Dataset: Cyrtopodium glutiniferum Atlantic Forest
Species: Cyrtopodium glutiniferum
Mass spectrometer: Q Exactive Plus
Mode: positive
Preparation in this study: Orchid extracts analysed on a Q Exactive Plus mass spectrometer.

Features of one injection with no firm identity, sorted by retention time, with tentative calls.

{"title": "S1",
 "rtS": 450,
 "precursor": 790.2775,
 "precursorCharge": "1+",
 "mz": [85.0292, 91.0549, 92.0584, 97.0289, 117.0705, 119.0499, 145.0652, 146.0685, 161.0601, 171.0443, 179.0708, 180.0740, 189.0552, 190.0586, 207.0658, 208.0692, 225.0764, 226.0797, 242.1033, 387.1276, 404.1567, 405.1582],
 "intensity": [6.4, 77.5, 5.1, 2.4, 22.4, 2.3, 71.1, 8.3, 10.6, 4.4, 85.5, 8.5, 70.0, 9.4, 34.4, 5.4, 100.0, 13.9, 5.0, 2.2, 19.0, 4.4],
 "ann": ["C4H5O2+", "C7H7+", "", "", "C9H9+", "", "C10H9O+", "", "C10H9O2+", "C11H7O2+", "C10H11O3+", "", "C11H9O3+", "", "C11H11O4+", "", "C11H13O5+", "", "C11H16NO5+", "", "C17H26NO10+", ""]}
-> Tentative composition C34H48NO20+. This ion alone may not settle the call.

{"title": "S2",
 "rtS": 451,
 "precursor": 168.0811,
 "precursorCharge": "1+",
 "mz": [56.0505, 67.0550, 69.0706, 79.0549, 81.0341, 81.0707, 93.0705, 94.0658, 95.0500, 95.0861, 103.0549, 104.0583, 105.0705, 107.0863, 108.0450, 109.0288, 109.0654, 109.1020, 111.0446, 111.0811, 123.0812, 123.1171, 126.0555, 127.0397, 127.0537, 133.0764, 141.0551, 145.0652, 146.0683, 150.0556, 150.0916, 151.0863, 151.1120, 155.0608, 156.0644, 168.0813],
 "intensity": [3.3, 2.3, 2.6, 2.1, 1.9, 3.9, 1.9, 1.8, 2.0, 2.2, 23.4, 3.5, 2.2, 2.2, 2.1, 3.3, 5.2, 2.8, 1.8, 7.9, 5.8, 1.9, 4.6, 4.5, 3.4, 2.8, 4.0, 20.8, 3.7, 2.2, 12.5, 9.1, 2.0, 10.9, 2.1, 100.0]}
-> By mass alone: 67.0550 C5H7+.

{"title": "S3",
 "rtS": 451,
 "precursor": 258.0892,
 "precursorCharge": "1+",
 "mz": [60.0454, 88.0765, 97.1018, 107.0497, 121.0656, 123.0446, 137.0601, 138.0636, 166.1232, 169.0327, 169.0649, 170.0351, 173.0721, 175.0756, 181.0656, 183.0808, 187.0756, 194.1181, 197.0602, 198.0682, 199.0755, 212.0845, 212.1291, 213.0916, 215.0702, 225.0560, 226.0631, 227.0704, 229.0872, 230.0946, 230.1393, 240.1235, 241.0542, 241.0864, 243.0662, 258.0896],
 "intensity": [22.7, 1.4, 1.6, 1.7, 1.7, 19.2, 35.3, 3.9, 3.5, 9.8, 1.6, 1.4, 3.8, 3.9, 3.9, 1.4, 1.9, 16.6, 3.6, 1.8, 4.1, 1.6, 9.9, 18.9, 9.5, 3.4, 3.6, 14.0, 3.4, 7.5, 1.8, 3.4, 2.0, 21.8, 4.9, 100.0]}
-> Neutral losses: CO to 230.0946, CH4O to 226.0631. By mass alone: 166.1232 C10H16NO+, 123.0446 C7H7O2+.

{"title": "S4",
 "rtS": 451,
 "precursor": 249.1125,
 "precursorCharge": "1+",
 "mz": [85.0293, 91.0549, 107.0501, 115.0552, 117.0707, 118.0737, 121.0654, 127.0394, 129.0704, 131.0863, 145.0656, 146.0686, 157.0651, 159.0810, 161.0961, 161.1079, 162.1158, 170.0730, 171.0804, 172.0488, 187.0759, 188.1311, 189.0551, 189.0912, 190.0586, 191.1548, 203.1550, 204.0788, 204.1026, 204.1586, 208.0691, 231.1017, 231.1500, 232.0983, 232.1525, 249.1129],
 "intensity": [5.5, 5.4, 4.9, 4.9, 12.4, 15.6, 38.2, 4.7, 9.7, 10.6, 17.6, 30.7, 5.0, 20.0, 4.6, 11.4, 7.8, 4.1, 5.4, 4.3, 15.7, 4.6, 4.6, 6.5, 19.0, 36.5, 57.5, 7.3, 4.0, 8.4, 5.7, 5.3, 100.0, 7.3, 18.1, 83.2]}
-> Tentative composition C14H17O4+.

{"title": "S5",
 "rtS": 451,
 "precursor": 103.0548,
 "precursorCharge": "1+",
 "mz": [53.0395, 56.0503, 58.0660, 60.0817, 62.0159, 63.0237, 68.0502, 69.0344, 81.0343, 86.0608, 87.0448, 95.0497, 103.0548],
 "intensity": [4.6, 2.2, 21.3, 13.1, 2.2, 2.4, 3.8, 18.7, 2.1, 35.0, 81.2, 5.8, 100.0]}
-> Composition C8H7+; not identified further. May be an in-source fragment. Much of the strong signal is not assigned to this ion.

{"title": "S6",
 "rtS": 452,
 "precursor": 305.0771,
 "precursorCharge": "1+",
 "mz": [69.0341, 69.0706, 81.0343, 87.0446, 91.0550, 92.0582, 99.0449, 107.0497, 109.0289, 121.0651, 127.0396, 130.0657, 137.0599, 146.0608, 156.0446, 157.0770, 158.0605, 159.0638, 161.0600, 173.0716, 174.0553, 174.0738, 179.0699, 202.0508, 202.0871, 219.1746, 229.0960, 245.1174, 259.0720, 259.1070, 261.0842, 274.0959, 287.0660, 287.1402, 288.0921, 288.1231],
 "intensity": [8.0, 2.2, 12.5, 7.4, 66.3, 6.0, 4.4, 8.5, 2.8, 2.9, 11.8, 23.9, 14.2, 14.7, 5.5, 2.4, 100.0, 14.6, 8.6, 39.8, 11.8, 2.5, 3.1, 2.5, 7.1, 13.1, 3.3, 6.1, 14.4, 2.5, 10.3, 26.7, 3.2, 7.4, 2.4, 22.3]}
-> Neutral losses: CH2O2 to 259.0720. Formula candidates: C14H13N2O6+ (61% of fragment height). The first would be C14H12N2O6 as [M+H]+. Assuming C14H13N2O6+: peaks explained: 259.0720 C13H11N2O4+, 202.0871 C12H12NO2+, 174.0553 C10H8NO2+, 173.0716 C10H9N2O+, 161.0600 C10H9O2+, 158.0605 C10H8NO+, 156.0446 C10H6NO+, 146.0608 C9H8NO+, 137.0599 C8H9O2+, 130.0657 C9H8N+, 127.0396 C6H7O3+, 107.0497 C7H7O+, 99.0449 C5H7O2+, 91.0550 C7H7+, 87.0446 C4H7O2+, 81.0343 C5H5O+, 69.0341 C4H5O+.

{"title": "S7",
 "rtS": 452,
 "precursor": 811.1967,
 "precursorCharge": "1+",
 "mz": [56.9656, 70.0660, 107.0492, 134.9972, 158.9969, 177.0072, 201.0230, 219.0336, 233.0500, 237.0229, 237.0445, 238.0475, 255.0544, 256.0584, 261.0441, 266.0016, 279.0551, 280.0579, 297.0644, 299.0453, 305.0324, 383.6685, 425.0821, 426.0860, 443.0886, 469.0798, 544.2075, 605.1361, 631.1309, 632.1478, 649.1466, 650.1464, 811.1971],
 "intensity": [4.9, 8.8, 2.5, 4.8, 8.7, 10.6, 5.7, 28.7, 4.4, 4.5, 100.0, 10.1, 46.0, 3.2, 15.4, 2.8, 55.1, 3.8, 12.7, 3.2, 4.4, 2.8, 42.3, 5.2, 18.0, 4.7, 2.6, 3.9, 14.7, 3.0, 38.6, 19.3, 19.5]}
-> Neutral losses: C6H10O5 to 649.1466. By mass alone: 70.0660 C4H8N+.

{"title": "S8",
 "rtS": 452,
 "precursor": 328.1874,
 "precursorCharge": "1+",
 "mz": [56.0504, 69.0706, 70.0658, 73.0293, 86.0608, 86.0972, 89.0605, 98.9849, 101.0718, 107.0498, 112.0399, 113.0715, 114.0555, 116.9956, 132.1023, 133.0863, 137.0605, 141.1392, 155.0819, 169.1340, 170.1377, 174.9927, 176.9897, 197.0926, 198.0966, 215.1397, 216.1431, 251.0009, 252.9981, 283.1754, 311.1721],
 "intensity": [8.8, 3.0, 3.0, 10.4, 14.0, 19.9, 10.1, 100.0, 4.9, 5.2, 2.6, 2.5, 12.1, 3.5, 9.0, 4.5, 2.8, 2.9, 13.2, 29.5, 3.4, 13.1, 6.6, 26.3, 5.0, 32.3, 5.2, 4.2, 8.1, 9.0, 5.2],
 "ann": ["C3H6N+", "", "", "C3H5O2+", "C4H8NO+", "C5H12N+", "C4H9O2+", "", "C4H9N2O+", "C7H7O+", "", "", "C5H8NO2+", "", "C6H14NO2+ (loss of C9H12N2O3)", "C6H13O3+ (loss of C9H13N3O2)", "", "", "C7H11N2O2+ (loss of C8H15NO3)", "C9H17N2O+ (loss of C6H9NO4)", "", "", "", "C9H13N2O3+ (loss of C6H13NO2)", "", "C10H19N2O3+ (loss of C5H7NO2)", "", "", "", "", ""]}
-> Tentative composition C15H26N3O5+. This ion alone may not settle the call.
